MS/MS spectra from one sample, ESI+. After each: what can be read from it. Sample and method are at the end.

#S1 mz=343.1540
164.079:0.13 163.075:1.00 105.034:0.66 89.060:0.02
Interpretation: Tentatively Di(propylene glycol) dibenzoate, CC(COCC(C)OC(=O)c1ccccc1)OC(=O)c1ccccc1 (C20H22O5, [M+H]+). Class: Benzene and substituted derivatives. Retention time: 1.3 min.
Assigned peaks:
- m/z 163.075 C10H11O2+
- m/z 105.034 C7H5O+
Possible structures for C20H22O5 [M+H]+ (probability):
- Di(propylene glycol) dibenzoate, CC(COCC(C)OC(=O)c1ccccc1)OC(=O)c1ccccc1 (0.61)
- 2-(2-benzoyloxypropoxy)propyl benzoate, CC(COC(=O)c1ccccc1)OCC(C)OC(=O)c1ccccc1 (0.11)
- 3-(3-benzoyloxypropoxy)propyl benzoate, O=C(OCCCOCCCOC(=O)c1ccccc1)c1ccccc1 (0.10)
- 2-(1-benzoyloxypropan-2-yloxy)propyl benzoate, CC(COC(=O)c1ccccc1)OC(C)COC(=O)c1ccccc1 (0.09)
- other (0.09)

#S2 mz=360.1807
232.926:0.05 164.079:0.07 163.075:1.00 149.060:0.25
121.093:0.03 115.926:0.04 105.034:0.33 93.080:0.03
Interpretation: Tentatively Di(propylene glycol) dibenzoate, CC(COCC(C)OC(=O)c1ccccc1)OC(=O)c1ccccc1 (C20H22O5, [M+NH4]+). Retention time: 1.3 min.
Assigned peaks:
- m/z 163.075 C10H11O2+
- m/z 149.060 C9H9O2+
- m/z 105.034 C7H5O+
Possible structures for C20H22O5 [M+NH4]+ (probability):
- Di(propylene glycol) dibenzoate, CC(COCC(C)OC(=O)c1ccccc1)OC(=O)c1ccccc1 (0.61)
- 2-(2-benzoyloxypropoxy)propyl benzoate, CC(COC(=O)c1ccccc1)OCC(C)OC(=O)c1ccccc1 (0.14)
- 2-(1-benzoyloxypropan-2-yloxy)propyl benzoate, CC(COC(=O)c1ccccc1)OC(C)COC(=O)c1ccccc1 (0.06)
- 3-(3-benzoyloxypropoxy)propyl benzoate, O=C(OCCCOCCCOC(=O)c1ccccc1)c1ccccc1 (0.04)
- other (0.15)

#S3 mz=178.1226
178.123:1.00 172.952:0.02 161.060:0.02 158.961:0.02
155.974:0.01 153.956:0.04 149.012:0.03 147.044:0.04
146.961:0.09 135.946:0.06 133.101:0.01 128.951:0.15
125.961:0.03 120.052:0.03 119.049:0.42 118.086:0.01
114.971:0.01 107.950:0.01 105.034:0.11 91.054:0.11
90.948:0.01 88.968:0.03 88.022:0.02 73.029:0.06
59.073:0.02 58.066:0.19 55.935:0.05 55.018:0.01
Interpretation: [M]+ of C11H16NO, probably trimethyl(phenacyl)azanium, C[N+](C)(C)CC(=O)c1ccccc1. Retention time: 1.3 min.
Assigned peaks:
- m/z 178.123 C11H16NO+ (precursor)
- m/z 119.049 C8H7O+ from *CC(=O)c1ccccc1
- m/z 105.034 C7H5O+ benzoyl
- m/z 91.054 C7H7+ loss of C4H9NO
- m/z 58.066 C3H8N+ dimethyliminium
Possible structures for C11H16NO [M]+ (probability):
- trimethyl(phenacyl)azanium, C[N+](C)(C)CC(=O)c1ccccc1 (0.76)
- other (0.24)

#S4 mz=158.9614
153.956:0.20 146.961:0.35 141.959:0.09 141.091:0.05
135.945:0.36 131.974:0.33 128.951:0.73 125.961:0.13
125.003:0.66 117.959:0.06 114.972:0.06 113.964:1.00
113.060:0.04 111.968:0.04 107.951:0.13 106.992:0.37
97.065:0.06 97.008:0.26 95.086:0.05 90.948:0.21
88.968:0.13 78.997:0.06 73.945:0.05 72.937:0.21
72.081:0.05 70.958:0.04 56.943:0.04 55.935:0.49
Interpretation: Reads as inorganic or metal-containing ion. Retention time: 1.3 min.

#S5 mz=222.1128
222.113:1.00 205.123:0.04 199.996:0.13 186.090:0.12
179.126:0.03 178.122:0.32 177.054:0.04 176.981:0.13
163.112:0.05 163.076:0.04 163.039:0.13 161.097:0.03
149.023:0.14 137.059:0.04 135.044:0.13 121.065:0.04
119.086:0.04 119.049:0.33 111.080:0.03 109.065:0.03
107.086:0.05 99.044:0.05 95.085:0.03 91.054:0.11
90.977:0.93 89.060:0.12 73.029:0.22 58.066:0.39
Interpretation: Ion formula probably C12H16NO3+. Retention time: 1.3 min.
Assigned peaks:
- m/z 222.113 C12H16NO3+ (precursor)
- m/z 178.122 C11H16NO+ loss of CO2
- m/z 177.054 C10H9O3+ loss of C2H7N
- m/z 163.112 C11H15O+ loss of CHNO2
- m/z 163.076 C10H11O2+ loss of C2H5NO
- m/z 163.039 C9H7O3+ loss of C3H9N
- m/z 149.023 C8H5O3+ loss of C4H11N
- m/z 137.059 C8H9O2+ loss of C4H7NO
- m/z 135.044 C8H7O2+ loss of C4H9NO
- m/z 119.086 C9H11+
- m/z 119.049 C8H7O+
- m/z 107.086 C8H11+
- m/z 99.044 C5H7O2+
- m/z 91.054 C7H7+
- m/z 73.029 C3H5O2+
- m/z 58.066 C3H8N+

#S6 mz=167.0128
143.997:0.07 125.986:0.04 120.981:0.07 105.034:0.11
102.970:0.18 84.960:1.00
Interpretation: Reads as inorganic or metal-containing ion. Retention time: 1.3 min.

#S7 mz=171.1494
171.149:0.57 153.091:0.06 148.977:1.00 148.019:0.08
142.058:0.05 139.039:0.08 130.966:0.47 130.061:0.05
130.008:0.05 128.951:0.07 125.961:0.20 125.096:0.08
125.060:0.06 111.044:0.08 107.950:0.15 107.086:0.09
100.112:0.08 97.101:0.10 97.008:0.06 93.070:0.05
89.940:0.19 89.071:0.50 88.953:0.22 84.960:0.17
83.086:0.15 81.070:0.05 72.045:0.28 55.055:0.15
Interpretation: Ion formula probably C9H19N2O+. Much of the strong signal is not assigned to this ion. Retention time: 1.3 min.

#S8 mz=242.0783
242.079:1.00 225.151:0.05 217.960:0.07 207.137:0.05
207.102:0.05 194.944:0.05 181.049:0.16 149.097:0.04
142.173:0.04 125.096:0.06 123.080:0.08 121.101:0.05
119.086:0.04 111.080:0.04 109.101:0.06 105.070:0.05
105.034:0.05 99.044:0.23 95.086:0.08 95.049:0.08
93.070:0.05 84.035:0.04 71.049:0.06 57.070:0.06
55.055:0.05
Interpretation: Ion formula probably C12H13NNaO3+. Another ion of the same compound would help confirm this. Retention time: 1.3 min.
Assigned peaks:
- m/z 242.079 C12H13NNaO3+ (precursor)
- m/z 181.049 C10H8NNaO+•
- m/z 149.097 C10H13O+ loss of C2NNaO2
- m/z 123.080 C8H11O+
- m/z 121.101 C9H13+
- m/z 119.086 C9H11+
- m/z 111.080 C7H11O+
- m/z 105.070 C8H9+
- m/z 105.034 C7H5O+
- m/z 99.044 C5H7O2+
- m/z 95.086 C7H11+
- m/z 95.049 C6H7O+
- m/z 93.070 C7H9+
- m/z 71.049 C4H7O+
- m/z 57.070 C4H9+
- m/z 55.055 C4H7+

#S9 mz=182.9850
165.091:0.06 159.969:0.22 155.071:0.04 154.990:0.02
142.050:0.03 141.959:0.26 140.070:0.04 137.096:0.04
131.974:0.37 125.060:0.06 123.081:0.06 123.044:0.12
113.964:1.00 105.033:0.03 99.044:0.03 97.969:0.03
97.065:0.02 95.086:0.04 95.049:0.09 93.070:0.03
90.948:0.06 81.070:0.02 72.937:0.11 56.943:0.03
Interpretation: Reads as inorganic or metal-containing ion. Retention time: 1.3 min.

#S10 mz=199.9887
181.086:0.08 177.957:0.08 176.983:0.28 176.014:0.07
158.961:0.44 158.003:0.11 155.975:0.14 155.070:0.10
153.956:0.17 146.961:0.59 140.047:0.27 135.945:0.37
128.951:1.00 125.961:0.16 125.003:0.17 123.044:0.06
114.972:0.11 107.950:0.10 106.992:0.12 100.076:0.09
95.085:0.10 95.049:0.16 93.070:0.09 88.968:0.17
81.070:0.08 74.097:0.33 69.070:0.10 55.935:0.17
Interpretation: Reads as inorganic or metal-containing ion. Retention time: 1.4 min.

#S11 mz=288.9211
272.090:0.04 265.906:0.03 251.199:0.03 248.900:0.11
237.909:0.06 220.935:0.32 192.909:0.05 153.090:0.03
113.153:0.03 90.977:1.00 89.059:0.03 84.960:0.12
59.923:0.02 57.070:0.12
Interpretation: Reads as inorganic or metal-containing ion. Retention time: 1.4 min.

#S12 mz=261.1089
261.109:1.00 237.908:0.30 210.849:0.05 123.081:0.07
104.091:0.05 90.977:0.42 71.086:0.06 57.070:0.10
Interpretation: Ion formula probably C13H18NaO4+. Another ion of the same compound would help confirm this. Retention time: 1.4 min.

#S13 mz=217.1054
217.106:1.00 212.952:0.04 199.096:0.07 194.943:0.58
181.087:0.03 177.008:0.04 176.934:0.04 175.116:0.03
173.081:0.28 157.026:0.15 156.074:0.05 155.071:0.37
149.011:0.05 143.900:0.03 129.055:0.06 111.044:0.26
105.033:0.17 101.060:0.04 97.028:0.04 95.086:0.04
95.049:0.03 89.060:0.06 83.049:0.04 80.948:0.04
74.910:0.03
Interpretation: Ion formula probably C9H14N4NaO+. The call may need more than this one scan. Retention time: 1.4 min.

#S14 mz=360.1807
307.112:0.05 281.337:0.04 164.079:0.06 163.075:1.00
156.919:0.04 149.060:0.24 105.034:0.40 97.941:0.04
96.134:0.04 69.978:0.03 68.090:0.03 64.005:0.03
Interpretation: Tentatively Di(propylene glycol) dibenzoate, CC(COCC(C)OC(=O)c1ccccc1)OC(=O)c1ccccc1 (C20H22O5, [M+NH4]+). Class: Benzene and substituted derivatives. Retention time: 1.4 min.
Assigned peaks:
- m/z 163.075 C10H11O2+
- m/z 149.060 C9H9O2+
- m/z 105.034 C7H5O+
Possible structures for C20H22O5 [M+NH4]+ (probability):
- Di(propylene glycol) dibenzoate, CC(COCC(C)OC(=O)c1ccccc1)OC(=O)c1ccccc1 (0.61)
- 2-(2-benzoyloxypropoxy)propyl benzoate, CC(COC(=O)c1ccccc1)OCC(C)OC(=O)c1ccccc1 (0.14)
- 2-(1-benzoyloxypropan-2-yloxy)propyl benzoate, CC(COC(=O)c1ccccc1)OC(C)COC(=O)c1ccccc1 (0.06)
- 3-(3-benzoyloxypropoxy)propyl benzoate, O=C(OCCCOCCCOC(=O)c1ccccc1)c1ccccc1 (0.04)
- other (0.15)

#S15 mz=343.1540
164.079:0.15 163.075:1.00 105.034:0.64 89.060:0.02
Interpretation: Tentatively Di(propylene glycol) dibenzoate, CC(COCC(C)OC(=O)c1ccccc1)OC(=O)c1ccccc1 (C20H22O5, [M+H]+). Retention time: 1.5 min.
Assigned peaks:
- m/z 163.075 C10H11O2+
- m/z 105.034 C7H5O+
Possible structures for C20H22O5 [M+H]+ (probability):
- Di(propylene glycol) dibenzoate, CC(COCC(C)OC(=O)c1ccccc1)OC(=O)c1ccccc1 (0.61)
- 2-(2-benzoyloxypropoxy)propyl benzoate, CC(COC(=O)c1ccccc1)OCC(C)OC(=O)c1ccccc1 (0.11)
- 3-(3-benzoyloxypropoxy)propyl benzoate, O=C(OCCCOCCCOC(=O)c1ccccc1)c1ccccc1 (0.10)
- 2-(1-benzoyloxypropan-2-yloxy)propyl benzoate, CC(COC(=O)c1ccccc1)OC(C)COC(=O)c1ccccc1 (0.09)
- other (0.09)

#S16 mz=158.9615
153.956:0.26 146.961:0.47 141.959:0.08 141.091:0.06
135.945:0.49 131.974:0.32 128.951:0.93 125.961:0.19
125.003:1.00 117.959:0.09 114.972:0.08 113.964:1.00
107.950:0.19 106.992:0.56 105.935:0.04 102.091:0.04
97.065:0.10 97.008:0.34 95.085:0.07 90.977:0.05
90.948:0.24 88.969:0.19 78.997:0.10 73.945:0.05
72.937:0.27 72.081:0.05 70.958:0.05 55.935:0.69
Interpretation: Reads as inorganic or metal-containing ion. Retention time: 1.5 min.

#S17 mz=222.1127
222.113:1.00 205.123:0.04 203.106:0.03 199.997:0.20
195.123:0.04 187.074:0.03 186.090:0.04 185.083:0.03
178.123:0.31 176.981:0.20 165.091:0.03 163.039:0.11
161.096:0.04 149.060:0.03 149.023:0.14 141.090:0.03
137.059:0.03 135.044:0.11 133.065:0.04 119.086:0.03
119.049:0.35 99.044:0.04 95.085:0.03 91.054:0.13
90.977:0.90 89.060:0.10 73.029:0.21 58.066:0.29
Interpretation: Ion formula probably C12H16NO3+. Retention time: 1.5 min.
Assigned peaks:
- m/z 222.113 C12H16NO3+ (precursor)
- m/z 178.123 C11H16NO+ loss of CO2
- m/z 163.039 C9H7O3+ loss of C3H9N
- m/z 161.096 C11H13O+ loss of CH3NO2
- m/z 149.023 C8H5O3+ loss of C4H11N
- m/z 135.044 C8H7O2+ loss of C4H9NO
- m/z 119.049 C8H7O+
- m/z 99.044 C5H7O2+
- m/z 91.054 C7H7+
- m/z 73.029 C3H5O2+
- m/z 58.066 C3H8N+

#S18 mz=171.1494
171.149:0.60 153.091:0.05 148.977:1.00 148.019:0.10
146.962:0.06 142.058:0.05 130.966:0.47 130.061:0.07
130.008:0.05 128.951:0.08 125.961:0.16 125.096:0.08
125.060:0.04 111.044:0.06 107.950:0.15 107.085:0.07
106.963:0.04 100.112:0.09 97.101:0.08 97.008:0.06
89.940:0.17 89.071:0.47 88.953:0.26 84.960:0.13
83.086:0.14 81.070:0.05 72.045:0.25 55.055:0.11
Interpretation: Ion formula probably C9H19N2O+. Much of the strong signal is not assigned to this ion. Retention time: 1.5 min.

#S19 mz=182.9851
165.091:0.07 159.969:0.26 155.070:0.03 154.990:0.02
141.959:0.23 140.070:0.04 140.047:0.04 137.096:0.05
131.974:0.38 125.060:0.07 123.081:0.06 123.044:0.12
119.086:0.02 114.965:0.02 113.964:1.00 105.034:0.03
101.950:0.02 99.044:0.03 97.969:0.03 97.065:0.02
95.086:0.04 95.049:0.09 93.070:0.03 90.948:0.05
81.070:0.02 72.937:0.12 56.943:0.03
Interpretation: Reads as inorganic or metal-containing ion. Retention time: 1.5 min.

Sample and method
Organism: Homo sapiens
Mass spectrometer: Q Exactive
Method: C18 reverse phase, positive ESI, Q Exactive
Extract: ethanol-water (9:1)
